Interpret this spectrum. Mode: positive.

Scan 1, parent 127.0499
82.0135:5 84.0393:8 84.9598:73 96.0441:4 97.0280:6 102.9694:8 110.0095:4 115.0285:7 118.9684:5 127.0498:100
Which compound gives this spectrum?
Tentative composition C5H7N2O2+. tR 35 s.

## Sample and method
Organism or sample type: Mus musculus
Acquired on: maXis
Study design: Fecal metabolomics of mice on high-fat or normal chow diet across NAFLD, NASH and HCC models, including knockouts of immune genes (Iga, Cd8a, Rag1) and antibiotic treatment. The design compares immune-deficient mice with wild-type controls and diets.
Run details: treatment: normal chow diet; antibiotics: none; material: feces; extract: ethanol-water (9:1); method: reverse phase C18, ESI positive, maXis Impact HD; time: 2-3 months; strain: FVB
Dataset: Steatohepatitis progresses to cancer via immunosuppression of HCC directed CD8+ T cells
